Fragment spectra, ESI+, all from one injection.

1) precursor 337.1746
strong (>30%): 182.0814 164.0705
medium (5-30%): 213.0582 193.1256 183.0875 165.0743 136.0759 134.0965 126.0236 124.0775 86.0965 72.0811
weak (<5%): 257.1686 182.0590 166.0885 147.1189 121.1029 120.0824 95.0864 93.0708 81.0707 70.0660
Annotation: Likely formula C17H24N2O5 ([M+H]+, ion C17H25N2O5+). A better scan would help confirm this. Estimated probability 0.79. tR 2.7 min.
Peak assignments: 182.0814: C9H12NO3+ | 164.0705: C9H10NO2+ | 136.0759: C8H10NO+ | 134.0965: C9H12N+ | 86.0965: C5H12N+ | 81.0707: C6H9+ | 72.0811: C4H10N+ | 70.0660: C4H8N+

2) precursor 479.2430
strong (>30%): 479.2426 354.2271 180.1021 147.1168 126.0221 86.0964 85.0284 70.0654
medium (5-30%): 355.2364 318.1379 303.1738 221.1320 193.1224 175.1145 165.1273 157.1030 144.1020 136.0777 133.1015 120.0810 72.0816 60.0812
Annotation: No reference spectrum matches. No formula scored well. Fragments with one fitting formula: 147.1168 C11H15+, 133.1015 C10H13+, 120.0810 C8H10N+, 86.0964 C5H12N+, 85.0284 C4H5O2+, 72.0816 C4H10N+, 70.0654 C4H8N+, 60.0812 C3H10N+. Possible markers: 120.0810 (phenylalanine immonium), 86.0964 (leucine or isoleucine immonium), 85.0284 (the acylcarnitine marker). tR 2.7 min.

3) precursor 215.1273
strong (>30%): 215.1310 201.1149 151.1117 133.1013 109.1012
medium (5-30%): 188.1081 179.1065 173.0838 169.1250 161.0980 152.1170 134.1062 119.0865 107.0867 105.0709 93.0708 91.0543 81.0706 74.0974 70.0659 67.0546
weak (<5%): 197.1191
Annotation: Tentatively the lipid FA 11:2;O2 (C11H18O4, [M+H]+). Estimated probability 0.64. tR 2.7 min.
Peak assignments: 179.1065: C11H15O2+ loss of 2 H2O | 151.1117: C10H15O+ loss of CH2O2 + H2O | 133.1013: C10H13+ loss of CH6O4 | 119.0865: C9H11+ loss of C2H8O4 | 109.1012: C8H13+ | 107.0867: C8H11+ | 105.0709: C8H9+ | 93.0708: C7H9+ | 91.0543: C7H7+ | 81.0706: C6H9+ | 67.0546: C5H7+

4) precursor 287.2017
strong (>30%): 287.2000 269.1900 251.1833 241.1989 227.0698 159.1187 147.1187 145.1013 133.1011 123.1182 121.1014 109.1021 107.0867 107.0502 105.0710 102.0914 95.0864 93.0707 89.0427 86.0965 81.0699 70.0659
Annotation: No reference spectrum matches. No formula scored well. Neutral losses: H2O to 269.1900. Fragments with one fitting formula: 145.1013 C11H13+, 133.1011 C10H13+, 121.1014 C9H13+, 109.1021 C8H13+, 107.0867 C8H11+, 107.0502 C7H7O+, 105.0710 C8H9+, 95.0864 C7H11+, 93.0707 C7H9+, 86.0965 C5H12N+, 81.0699 C6H9+, 70.0659 C4H8N+. Possible markers: 86.0965 (leucine or isoleucine immonium), 70.0659 (proline immonium). tR 2.7 min.

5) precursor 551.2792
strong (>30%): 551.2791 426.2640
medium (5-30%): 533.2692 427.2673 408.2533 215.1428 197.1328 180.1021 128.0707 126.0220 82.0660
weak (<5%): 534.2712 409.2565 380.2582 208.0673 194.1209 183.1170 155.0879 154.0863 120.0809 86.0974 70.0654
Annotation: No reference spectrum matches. Formula candidates: C28H43N2O7S+ (96% of fragment height). Neutral losses: H2O to 533.2692. Fragments with one fitting formula: 120.0809 C8H10N+, 86.0974 C5H12N+, 82.0660 C5H8N+, 70.0654 C4H8N+. tR 2.8 min.

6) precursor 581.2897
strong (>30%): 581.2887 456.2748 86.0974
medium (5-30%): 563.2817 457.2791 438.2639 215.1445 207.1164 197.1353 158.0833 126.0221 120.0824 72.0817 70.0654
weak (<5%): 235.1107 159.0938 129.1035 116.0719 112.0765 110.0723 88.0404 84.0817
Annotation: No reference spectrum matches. No formula scored well. Neutral losses: H2O to 563.2817. Fragments with one fitting formula: 129.1035 C6H13N2O+, 116.0719 C5H10NO2+, 112.0765 C6H10NO+, 88.0404 C3H6NO2+, 86.0974 C5H12N+, 84.0817 C5H10N+, 72.0817 C4H10N+, 70.0654 C4H8N+. Possible markers: 86.0974 (leucine or isoleucine immonium), 70.0654 (proline immonium). tR 2.7 min.

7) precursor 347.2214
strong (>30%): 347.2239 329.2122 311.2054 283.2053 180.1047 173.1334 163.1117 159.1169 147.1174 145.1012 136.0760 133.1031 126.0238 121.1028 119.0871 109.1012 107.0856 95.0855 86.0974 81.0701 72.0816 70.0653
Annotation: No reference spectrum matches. No formula scored well. Neutral losses: H2O to 329.2122, CH2O2 + H2O to 283.2053. Fragments with one fitting formula: 173.1334 C13H17+, 159.1169 C12H15+, 147.1174 C11H15+, 145.1012 C11H13+, 109.1012 C8H13+, 107.0856 C8H11+, 95.0855 C7H11+, 86.0974 C5H12N+, 81.0701 C6H9+, 72.0816 C4H10N+, 70.0653 C4H8N+. Possible markers: 86.0974 (leucine or isoleucine immonium), 70.0653 (proline immonium). tR 2.8 min.

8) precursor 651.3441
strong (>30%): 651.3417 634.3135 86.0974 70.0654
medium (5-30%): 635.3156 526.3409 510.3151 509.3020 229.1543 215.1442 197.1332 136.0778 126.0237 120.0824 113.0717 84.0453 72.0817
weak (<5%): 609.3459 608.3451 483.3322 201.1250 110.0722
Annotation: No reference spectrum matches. No formula scored well. Fragments with one fitting formula: 113.0717 C5H9N2O+, 86.0974 C5H12N+, 84.0453 C4H6NO+, 72.0817 C4H10N+, 70.0654 C4H8N+. Possible markers: 86.0974 (leucine or isoleucine immonium), 70.0654 (proline immonium). tR 2.7 min.

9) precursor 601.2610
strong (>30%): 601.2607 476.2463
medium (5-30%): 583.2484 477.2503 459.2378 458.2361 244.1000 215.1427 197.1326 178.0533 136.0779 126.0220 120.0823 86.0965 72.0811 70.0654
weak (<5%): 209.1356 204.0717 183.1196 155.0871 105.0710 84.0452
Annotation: Tentative composition C28H42KN4O8+. This ion alone may not settle the call. Estimated probability 0.72. tR 2.7 min.
Peak assignments: 601.2607: precursor | 476.2463: C27H37KN2O3+• | 215.1427: C15H19O+ | 197.1326: C15H17+ | 105.0710: C8H9+ | 86.0965: C5H12N+ | 84.0452: C4H6NO+ | 72.0811: C4H10N+ | 70.0654: C4H8N+

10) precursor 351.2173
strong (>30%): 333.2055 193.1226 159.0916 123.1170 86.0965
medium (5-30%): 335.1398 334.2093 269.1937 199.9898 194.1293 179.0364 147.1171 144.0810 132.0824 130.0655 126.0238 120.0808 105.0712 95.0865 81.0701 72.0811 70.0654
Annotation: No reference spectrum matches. No formula scored well. Neutral losses: H2O to 333.2055. Fragments with one fitting formula: 159.0916 C10H11N2+, 147.1171 C11H15+, 144.0810 C10H10N+, 130.0655 C9H8N+, 123.1170 C9H15+, 120.0808 C8H10N+, 105.0712 C8H9+, 95.0865 C7H11+, 86.0965 C5H12N+, 81.0701 C6H9+, 72.0811 C4H10N+, 70.0654 C4H8N+. Possible markers: 159.0916 (tryptophan immonium), 130.0655 (indole methylene), 120.0808 (phenylalanine immonium). tR 2.8 min.

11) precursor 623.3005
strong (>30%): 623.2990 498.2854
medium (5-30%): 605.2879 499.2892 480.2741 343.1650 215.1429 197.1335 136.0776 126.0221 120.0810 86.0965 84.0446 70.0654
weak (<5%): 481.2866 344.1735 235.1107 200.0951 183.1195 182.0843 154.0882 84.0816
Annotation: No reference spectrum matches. No formula scored well. Neutral losses: H2O to 605.2879. Fragments with one fitting formula: 120.0810 C8H10N+, 86.0965 C5H12N+, 84.0816 C5H10N+, 84.0446 C4H6NO+, 70.0654 C4H8N+. Possible markers: 120.0810 (phenylalanine immonium), 86.0965 (leucine or isoleucine immonium), 70.0654 (proline immonium). tR 2.8 min.

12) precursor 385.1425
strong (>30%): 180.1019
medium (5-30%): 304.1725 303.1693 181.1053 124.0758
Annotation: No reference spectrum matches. Formula candidates: C17H25N2O6S+ (87% of fragment height). tR 2.8 min.

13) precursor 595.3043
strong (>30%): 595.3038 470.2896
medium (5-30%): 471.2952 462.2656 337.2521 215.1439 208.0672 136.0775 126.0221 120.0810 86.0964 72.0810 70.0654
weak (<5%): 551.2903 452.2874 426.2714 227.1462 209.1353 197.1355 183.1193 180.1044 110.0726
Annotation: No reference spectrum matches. No formula scored well. Fragments with one fitting formula: 120.0810 C8H10N+, 86.0964 C5H12N+, 72.0810 C4H10N+, 70.0654 C4H8N+. Possible markers: 120.0810 (phenylalanine immonium), 86.0964 (leucine or isoleucine immonium), 70.0654 (proline immonium). tR 2.8 min.

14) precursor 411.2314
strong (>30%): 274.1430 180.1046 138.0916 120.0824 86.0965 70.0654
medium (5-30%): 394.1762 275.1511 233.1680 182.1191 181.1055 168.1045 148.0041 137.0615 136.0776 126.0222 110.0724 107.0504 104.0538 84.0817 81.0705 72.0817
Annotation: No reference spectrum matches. No formula scored well. Fragments with one fitting formula: 107.0504 C7H7O+, 86.0965 C5H12N+, 84.0817 C5H10N+, 81.0705 C6H9+, 72.0817 C4H10N+, 70.0654 C4H8N+. Possible markers: 86.0965 (leucine or isoleucine immonium), 70.0654 (proline immonium). tR 2.7 min.

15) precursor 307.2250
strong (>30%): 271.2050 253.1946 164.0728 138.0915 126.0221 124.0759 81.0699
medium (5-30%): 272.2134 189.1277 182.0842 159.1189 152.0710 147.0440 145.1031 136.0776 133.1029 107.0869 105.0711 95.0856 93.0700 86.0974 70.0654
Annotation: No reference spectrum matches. No formula scored well. Neutral losses: 2 H2O to 271.2050, 3 H2O to 253.1946. Fragments with one fitting formula: 105.0711 C8H9+, 95.0856 C7H11+, 93.0700 C7H9+, 86.0974 C5H12N+, 81.0699 C6H9+, 70.0654 C4H8N+. Possible markers: 86.0974 (leucine or isoleucine immonium), 70.0654 (proline immonium). tR 2.8 min.

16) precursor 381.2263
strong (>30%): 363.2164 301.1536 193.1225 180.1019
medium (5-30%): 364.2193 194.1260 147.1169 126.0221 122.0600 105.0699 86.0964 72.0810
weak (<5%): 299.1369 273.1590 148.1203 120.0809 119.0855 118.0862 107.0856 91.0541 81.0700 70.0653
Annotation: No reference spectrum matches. No formula scored well. Neutral losses: H2O to 363.2164. Fragments with one fitting formula: 147.1169 C11H15+, 105.0699 C8H9+, 86.0964 C5H12N+, 72.0810 C4H10N+. tR 2.7 min.

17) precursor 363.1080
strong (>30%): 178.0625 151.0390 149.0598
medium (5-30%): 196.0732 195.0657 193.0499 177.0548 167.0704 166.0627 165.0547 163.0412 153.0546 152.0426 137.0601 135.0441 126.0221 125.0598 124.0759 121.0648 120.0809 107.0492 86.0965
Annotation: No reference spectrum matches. Formula candidates: C19H15N4O4+ (96% of fragment height). Fragments with one fitting formula: 120.0809 C8H10N+, 86.0965 C5H12N+. tR 2.8 min.

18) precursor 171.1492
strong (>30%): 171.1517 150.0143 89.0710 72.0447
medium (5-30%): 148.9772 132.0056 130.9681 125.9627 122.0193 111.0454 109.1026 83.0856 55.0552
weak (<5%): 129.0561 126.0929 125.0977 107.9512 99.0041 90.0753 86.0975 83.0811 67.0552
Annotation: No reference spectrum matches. No formula scored well. Fragments with one fitting formula: 89.0710 C3H9N2O+, 86.0975 C5H12N+, 83.0856 C6H11+, 72.0447 C3H6NO+, 67.0552 C5H7+, 55.0552 C4H7+. tR 2.7 min.

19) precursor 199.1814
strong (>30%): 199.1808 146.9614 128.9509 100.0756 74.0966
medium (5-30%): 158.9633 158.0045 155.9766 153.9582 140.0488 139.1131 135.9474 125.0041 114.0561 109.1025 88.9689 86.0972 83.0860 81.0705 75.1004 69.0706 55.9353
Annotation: Composition C11H23N2O+; not identified further. A better scan would help confirm this. Some main peaks are unassigned, so the spectrum may be mixed. tR 2.7 min.

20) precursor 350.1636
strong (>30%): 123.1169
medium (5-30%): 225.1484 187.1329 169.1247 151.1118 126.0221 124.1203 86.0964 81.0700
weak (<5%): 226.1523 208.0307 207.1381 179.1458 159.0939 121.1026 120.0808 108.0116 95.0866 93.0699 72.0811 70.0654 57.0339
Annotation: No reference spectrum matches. Formula candidates: C15H28NO6S+ (78% of fragment height). Fragments with one fitting formula: 123.1169 C9H15+, 86.0964 C5H12N+, 81.0700 C6H9+. tR 2.7 min.

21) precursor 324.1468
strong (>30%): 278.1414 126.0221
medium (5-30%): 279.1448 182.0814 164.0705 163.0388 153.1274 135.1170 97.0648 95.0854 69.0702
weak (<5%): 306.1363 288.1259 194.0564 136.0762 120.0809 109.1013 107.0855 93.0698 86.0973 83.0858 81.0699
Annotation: Likely formula C13H25NO6S ([M+H]+, ion C13H26NO6S+). Estimated probability 0.82. tR 2.7 min.
Candidates for C13H25NO6S [M+H]+, with the chance of each: O=C(O)CCCCCCCCCC(=O)NCCS(=O)(=O)O (in silico) (14%) | not listed (86%)
Peak assignments: 306.1363: C13H24NO5S+ loss of H2O | 278.1414: C12H24NO4S+ loss of CH2O2 | 164.0705: C9H10NO2+ | 163.0388: C9H7O3+ | 153.1274: C10H17O+ | 135.1170: C10H15+ | 126.0221: C2H8NO3S+ | 109.1013: C8H13+ | 107.0855: C8H11+ | 97.0648: C6H9O+ | 95.0854: C7H11+ | 93.0698: C7H9+ | 86.0973: C5H12N+ | 83.0858: C6H11+ | 81.0699: C6H9+ | 69.0702: C5H9+

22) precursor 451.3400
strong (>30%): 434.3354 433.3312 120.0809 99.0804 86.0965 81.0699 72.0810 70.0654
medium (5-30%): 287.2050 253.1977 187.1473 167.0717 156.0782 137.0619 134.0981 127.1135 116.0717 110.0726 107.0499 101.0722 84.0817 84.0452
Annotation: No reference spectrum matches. No formula scored well. Neutral losses: H2O to 433.3312. Fragments with one fitting formula: 120.0809 C8H10N+, 116.0717 C5H10NO2+, 107.0499 C7H7O+, 101.0722 C4H9N2O+, 86.0965 C5H12N+, 84.0817 C5H10N+, 84.0452 C4H6NO+, 81.0699 C6H9+, 72.0810 C4H10N+, 70.0654 C4H8N+. Possible markers: 120.0809 (phenylalanine immonium), 86.0965 (leucine or isoleucine immonium), 84.0817 (lysine or pipecolate immonium). tR 2.7 min.

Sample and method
Source: Mus musculus
MS platform: Q-Exactive
Preparation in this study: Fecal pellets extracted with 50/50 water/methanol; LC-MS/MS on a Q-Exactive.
Medium: high-fat diet
Time: collection 7
Dose: 4 weeks
Extract: 50/50 water/methanol
Genotype: LDLR knockout
Cage: 12
Latitude and longitude as deposited: 32.84 N, 117.26 W
Setting: On counter
Material: feces
Treatment: room air control
Project: Mouse Fecal Metabolites
Accession: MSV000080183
